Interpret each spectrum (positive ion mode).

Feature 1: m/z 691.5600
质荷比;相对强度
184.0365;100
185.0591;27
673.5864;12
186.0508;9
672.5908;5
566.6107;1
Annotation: Likely inorganic or metal-containing ion. This scan alone may not settle the call. (p = 0.78). It comes off at 17.0 min.

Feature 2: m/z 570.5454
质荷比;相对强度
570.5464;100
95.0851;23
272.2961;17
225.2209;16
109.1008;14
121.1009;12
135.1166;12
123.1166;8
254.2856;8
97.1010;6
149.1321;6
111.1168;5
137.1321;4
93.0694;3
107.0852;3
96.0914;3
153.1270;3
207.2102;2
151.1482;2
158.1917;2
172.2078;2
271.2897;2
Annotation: By mass alone: 153.1270 C10H17O+, 151.1482 C11H19+, 149.1321 C11H17+, 137.1321 C10H17+, 135.1166 C10H15+, 123.1166 C9H15+, 121.1009 C9H13+, 111.1168 C8H15+, 109.1008 C8H13+, 107.0852 C8H11+, 97.1010 C7H13+, 95.0851 C7H11+, 93.0694 C7H9+. No confident formula. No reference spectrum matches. It comes off at 16.3 min.

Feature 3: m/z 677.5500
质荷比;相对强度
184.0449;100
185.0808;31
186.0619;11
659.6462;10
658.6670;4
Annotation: Likely inorganic or metal-containing ion. This scan alone may not settle the call. (p = 0.70). It comes off at 15.8 min.

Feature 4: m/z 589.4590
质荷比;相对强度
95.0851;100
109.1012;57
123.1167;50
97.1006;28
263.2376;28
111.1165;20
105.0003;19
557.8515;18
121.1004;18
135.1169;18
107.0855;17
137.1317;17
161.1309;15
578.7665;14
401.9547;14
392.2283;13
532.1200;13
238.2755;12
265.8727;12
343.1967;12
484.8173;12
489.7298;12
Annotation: Formula candidates: C40H61O3+ 0.53. Assuming C40H61O3+: peaks explained: 137.1317 C10H17+, 135.1169 C10H15+, 123.1167 C9H15+, 121.1004 C9H13+, 111.1165 C8H15+, 109.1012 C8H13+, 107.0855 C8H11+, 97.1006 C7H13+, 95.0851 C7H11+. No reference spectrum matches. It comes off at 16.5 min.

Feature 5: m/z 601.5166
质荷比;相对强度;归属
601.5178;100;precursor
95.0850;42;C7H11+
109.1007;28;C8H13+
121.1008;20;C9H13+
135.1165;16;C10H15+
93.0694;16;C7H9+
123.1165;15;C9H15+
107.0851;13;C8H11+
163.1477;13;C12H19+
97.1007;12;C7H13+
149.1322;10;C11H17+
265.2518;9;C18H33O+
263.2365;8;C18H31O+
137.1321;8;C10H17+
133.1010;7;C10H13+
161.1321;6;C12H17+
111.1164;6;C8H15+
147.1165;5;C11H15+
91.0536;5;C7H7+
239.2363;5;C16H31O+
119.0852;5;C9H11+
105.0695;5;C8H9+
Annotation: C39H69O4+; most likely C39H70O5 as [M+H-H2O]+. No structure assigned. (p = 0.83). It comes off at 15.8 min.

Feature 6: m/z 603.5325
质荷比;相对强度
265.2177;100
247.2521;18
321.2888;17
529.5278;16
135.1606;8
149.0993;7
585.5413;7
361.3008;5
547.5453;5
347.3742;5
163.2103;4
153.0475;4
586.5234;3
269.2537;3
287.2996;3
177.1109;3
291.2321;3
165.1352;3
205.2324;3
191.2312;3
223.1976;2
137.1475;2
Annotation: Ion formula probably C39H71O4+. It comes off at 17.1 min.

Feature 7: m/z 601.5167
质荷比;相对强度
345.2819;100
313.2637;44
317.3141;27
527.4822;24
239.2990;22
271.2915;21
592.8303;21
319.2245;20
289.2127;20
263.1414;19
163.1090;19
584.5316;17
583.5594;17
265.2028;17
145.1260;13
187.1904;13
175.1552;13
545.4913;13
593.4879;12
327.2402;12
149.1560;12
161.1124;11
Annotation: Composition C39H69O4+; not identified further. This scan alone may not settle the call. It comes off at 16.0 min.

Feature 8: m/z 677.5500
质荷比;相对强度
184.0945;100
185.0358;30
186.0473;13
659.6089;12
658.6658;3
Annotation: Likely inorganic or metal-containing ion. This scan alone may not settle the call. (p = 0.77). It comes off at 16.0 min.

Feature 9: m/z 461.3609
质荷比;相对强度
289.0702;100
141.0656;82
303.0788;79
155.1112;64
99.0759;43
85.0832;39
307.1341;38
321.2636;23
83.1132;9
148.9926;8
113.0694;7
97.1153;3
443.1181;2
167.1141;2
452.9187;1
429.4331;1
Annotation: Ion formula probably C29H49O4+. This scan alone may not settle the call. Some main peaks are unassigned, so the spectrum may be mixed. It comes off at 16.4 min.

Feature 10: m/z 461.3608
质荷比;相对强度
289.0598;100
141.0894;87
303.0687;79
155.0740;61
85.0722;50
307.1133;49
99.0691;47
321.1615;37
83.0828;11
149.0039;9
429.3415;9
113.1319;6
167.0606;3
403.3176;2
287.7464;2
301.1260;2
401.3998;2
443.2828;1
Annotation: Ion formula probably C29H49O4+. This scan alone may not settle the call. Some main peaks are unassigned, so the spectrum may be mixed. It comes off at 16.2 min.

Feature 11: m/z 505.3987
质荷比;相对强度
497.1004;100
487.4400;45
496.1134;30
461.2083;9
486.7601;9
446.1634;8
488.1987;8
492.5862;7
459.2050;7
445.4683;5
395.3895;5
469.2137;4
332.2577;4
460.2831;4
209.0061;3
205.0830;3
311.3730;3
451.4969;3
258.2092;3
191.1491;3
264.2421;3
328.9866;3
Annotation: Ion formula probably C30H53N2O4+. This scan alone may not settle the call. Some main peaks are unassigned, so the spectrum may be mixed. It comes off at 15.9 min.

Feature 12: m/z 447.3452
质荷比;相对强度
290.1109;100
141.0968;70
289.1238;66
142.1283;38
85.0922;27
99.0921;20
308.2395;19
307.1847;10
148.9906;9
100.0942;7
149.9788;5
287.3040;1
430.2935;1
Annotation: Composition C28H47O4+; not identified further. This scan alone may not settle the call. Some main peaks are unassigned, so the spectrum may be mixed. It comes off at 16.1 min.

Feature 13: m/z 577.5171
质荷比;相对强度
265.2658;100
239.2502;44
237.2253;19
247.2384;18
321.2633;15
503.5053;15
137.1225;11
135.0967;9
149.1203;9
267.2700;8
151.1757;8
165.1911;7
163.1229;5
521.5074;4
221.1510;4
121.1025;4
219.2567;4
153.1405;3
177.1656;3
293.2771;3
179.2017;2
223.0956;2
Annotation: Ion formula probably C37H69O4+. It comes off at 16.9 min.

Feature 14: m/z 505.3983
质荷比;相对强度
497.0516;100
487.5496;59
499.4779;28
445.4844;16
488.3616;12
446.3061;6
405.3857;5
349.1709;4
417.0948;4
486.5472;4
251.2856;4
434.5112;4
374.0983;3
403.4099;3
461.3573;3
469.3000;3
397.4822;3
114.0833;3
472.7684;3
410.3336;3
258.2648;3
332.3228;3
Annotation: Ion formula probably C30H53N2O4+. This scan alone may not settle the call. Some main peaks are unassigned, so the spectrum may be mixed. It comes off at 16.3 min.

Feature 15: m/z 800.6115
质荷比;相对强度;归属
184.0729;100;C5H15NO4P+
185.0765;18;
444.2180;17;
680.4323;6;
186.0772;5;
445.2210;5;
650.4207;4;
503.2914;3;
124.9995;3;
681.4349;2;
104.1066;2;
286.9609;2;
651.4211;1;
282.0397;1;
504.2943;1;
Annotation: Ion formula probably C45H87NO8P+. Class: Glycerophospholipids. (p = 0.89). It comes off at 16.2 min.

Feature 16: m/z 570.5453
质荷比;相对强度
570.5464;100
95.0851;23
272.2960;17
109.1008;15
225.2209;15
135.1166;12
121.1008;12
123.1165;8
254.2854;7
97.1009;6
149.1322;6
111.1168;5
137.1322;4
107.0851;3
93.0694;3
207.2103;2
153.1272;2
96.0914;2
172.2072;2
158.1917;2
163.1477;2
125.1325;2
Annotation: By mass alone: 163.1477 C12H19+, 153.1272 C10H17O+, 149.1322 C11H17+, 137.1322 C10H17+, 135.1166 C10H15+, 125.1325 C9H17+, 123.1165 C9H15+, 121.1008 C9H13+, 111.1168 C8H15+, 109.1008 C8H13+, 107.0851 C8H11+, 97.1009 C7H13+, 95.0851 C7H11+, 93.0694 C7H9+. No confident formula. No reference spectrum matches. It comes off at 16.1 min.

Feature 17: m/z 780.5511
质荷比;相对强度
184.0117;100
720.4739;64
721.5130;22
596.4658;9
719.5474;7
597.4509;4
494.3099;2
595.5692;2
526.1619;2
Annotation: Ion formula probably C44H79NO8P+. This scan alone may not settle the call. It comes off at 16.9 min.

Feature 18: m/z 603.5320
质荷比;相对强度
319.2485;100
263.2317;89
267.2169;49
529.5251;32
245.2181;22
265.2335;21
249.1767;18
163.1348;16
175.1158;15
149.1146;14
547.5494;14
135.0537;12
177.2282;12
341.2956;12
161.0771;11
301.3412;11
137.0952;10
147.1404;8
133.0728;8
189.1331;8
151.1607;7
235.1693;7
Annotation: Ion formula probably C39H71O4+. It comes off at 17.3 min.

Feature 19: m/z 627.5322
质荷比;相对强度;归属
341.3042;100;C21H41O3+
627.5333;37;precursor
95.0851;29;C7H11+
119.0852;23;C9H11+
203.1791;21;C15H23+
91.0537;18;C7H7+
109.1008;18;C8H13+
133.1009;18;C10H13+
105.0695;16;C8H9+
93.0694;10;C7H9+
395.3146;10;C24H43O4+
97.1007;10;C7H13+
123.1165;9;C9H15+
121.1009;9;C9H13+
131.0852;9;C10H11+
147.1165;7;C11H15+
117.0695;7;C9H9+
107.0852;7;C8H11+
267.2679;6;C18H35O+
157.1008;6;C12H13+
171.1164;5;C13H15+
269.2257;5;C20H29+
Annotation: Ion formula probably C41H71O4+. It comes off at 17.1 min.

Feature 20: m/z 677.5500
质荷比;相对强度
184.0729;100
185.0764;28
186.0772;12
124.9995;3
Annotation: Likely inorganic or metal-containing ion. This scan alone may not settle the call. (p = 0.61). It comes off at 15.9 min.

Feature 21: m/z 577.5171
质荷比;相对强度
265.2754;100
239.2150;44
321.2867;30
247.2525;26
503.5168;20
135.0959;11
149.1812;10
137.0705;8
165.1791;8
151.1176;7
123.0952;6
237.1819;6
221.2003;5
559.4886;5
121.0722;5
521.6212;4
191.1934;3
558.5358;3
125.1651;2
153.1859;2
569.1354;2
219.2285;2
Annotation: Composition C37H69O4+; not identified further. This scan alone may not settle the call. It comes off at 16.7 min.

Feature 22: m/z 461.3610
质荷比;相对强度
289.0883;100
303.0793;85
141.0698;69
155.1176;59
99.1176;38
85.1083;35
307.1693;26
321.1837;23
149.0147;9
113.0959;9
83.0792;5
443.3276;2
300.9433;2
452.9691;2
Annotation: Composition C29H49O4+; not identified further. This scan alone may not settle the call. Some main peaks are unassigned, so the spectrum may be mixed. It comes off at 16.6 min.

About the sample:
Organism or sample type: Homo sapiens
Instrument: LTQ Velos ETD
Method: LC-MS/MS lipidomics, positive mode
Material: blood plasma
Clinical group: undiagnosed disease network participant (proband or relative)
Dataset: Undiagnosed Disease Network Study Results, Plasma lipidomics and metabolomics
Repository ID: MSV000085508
